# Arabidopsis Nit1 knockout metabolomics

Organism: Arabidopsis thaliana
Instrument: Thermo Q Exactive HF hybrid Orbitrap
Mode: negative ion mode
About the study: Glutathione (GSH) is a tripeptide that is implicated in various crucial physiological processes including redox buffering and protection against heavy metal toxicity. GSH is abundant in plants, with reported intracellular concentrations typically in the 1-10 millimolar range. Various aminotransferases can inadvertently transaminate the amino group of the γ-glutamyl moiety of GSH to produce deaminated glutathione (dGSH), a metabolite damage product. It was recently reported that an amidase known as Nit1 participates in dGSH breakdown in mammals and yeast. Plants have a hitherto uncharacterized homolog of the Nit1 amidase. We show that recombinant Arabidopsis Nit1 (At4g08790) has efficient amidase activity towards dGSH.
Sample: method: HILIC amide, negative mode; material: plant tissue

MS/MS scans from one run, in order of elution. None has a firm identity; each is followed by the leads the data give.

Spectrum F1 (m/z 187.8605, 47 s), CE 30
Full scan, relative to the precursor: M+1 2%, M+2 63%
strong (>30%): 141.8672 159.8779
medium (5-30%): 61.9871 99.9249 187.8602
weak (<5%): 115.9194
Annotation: Likely inorganic or metal-containing ion.

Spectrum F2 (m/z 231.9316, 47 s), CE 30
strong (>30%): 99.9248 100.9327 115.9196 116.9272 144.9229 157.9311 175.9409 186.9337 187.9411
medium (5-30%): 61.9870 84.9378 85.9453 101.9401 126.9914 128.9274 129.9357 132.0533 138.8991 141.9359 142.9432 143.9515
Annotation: Likely inorganic or metal-containing ion.

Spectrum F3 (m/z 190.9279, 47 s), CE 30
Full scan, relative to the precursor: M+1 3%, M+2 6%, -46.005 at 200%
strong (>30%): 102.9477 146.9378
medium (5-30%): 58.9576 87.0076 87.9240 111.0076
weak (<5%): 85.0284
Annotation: Likely inorganic or metal-containing ion.

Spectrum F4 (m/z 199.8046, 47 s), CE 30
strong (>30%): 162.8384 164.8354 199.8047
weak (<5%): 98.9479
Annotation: Likely inorganic or metal-containing ion. This scan alone may not settle the call.

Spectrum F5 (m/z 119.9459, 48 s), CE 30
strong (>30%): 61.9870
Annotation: Likely inorganic or metal-containing ion.

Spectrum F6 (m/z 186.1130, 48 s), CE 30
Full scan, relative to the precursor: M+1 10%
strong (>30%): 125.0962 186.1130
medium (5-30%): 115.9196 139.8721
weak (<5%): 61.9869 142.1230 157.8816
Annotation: [M-H]- of C9H17NO3; best candidate, uncertain: 9-amino-9-oxononanoic acid, NC(=O)CCCCCCCC(=O)O.
Chance of each structure for C9H17NO3 [M-H]-: 9-amino-9-oxononanoic acid, NC(=O)CCCCCCCC(=O)O 59%; 3-(2-amino-2-oxoethyl)-5-methylhexanoic acid, CC(C)CC(CC(N)=O)CC(=O)O 4%; other 37%
Assigned peaks: 125.0962 = C8H13O- (CH3NO2 lost); 186.1130 = precursor

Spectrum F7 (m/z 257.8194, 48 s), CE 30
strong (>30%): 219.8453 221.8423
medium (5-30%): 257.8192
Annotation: Likely inorganic or metal-containing ion. This scan alone may not settle the call.

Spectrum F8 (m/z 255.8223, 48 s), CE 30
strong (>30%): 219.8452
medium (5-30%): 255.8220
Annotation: Likely inorganic or metal-containing ion. This scan alone may not settle the call.

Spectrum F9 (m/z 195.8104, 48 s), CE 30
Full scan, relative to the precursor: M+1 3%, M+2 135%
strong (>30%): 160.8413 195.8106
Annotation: Likely inorganic or metal-containing ion. This scan alone may not settle the call.

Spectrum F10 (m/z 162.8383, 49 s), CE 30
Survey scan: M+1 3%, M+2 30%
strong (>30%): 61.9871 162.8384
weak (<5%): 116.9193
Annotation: Likely inorganic or metal-containing ion. This scan alone may not settle the call.

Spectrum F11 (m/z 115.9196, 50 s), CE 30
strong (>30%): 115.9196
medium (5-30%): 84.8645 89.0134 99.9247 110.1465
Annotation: Likely inorganic or metal-containing ion. This scan alone may not settle the call.

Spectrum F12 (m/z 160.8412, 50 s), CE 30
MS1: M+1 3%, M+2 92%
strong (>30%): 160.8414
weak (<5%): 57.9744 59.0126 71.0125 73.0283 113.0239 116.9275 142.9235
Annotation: Likely inorganic or metal-containing ion. This scan alone may not settle the call.

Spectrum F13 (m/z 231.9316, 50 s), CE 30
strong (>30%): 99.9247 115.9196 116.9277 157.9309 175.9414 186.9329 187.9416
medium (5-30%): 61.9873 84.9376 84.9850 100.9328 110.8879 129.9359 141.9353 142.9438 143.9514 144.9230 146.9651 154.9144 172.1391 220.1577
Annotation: Likely inorganic or metal-containing ion.

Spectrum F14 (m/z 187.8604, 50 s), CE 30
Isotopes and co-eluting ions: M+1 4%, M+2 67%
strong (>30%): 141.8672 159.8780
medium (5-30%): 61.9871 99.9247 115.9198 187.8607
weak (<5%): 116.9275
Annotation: Likely inorganic or metal-containing ion.

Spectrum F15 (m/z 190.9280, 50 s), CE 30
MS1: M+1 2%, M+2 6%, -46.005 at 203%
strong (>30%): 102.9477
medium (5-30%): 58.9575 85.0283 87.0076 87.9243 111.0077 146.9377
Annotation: Likely inorganic or metal-containing ion.

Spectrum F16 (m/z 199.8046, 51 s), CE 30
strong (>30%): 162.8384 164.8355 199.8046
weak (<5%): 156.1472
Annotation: Likely inorganic or metal-containing ion. This scan alone may not settle the call.

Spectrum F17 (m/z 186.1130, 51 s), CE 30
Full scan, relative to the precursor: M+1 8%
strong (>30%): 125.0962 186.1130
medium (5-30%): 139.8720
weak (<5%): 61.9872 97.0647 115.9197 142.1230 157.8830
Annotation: [M-H]- of C9H17NO3; best candidate, uncertain: 9-amino-9-oxononanoic acid, NC(=O)CCCCCCCC(=O)O.
Chance of each structure for C9H17NO3 [M-H]-: 9-amino-9-oxononanoic acid, NC(=O)CCCCCCCC(=O)O 59%; 3-(2-amino-2-oxoethyl)-5-methylhexanoic acid, CC(C)CC(CC(N)=O)CC(=O)O 4%; other 37%
Assigned peaks: 97.0647 = C6H9O- (C3H7NO2 lost); 125.0962 = C8H13O- (CH3NO2 lost); 186.1130 = precursor

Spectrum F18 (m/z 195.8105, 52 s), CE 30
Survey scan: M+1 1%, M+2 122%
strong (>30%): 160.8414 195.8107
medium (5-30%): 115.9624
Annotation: Likely inorganic or metal-containing ion. This scan alone may not settle the call.

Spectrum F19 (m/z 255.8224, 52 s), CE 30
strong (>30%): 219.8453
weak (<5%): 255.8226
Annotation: Likely inorganic or metal-containing ion. This scan alone may not settle the call.

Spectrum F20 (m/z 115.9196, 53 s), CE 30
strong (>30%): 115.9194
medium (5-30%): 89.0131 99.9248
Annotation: Likely inorganic or metal-containing ion. This scan alone may not settle the call.

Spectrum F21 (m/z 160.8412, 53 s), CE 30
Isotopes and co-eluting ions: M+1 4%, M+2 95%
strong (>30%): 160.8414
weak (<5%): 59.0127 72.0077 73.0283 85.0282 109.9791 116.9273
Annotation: Unassigned.

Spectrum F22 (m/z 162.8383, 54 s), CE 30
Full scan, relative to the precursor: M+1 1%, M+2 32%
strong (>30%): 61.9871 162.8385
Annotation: Likely inorganic or metal-containing ion. This scan alone may not settle the call.
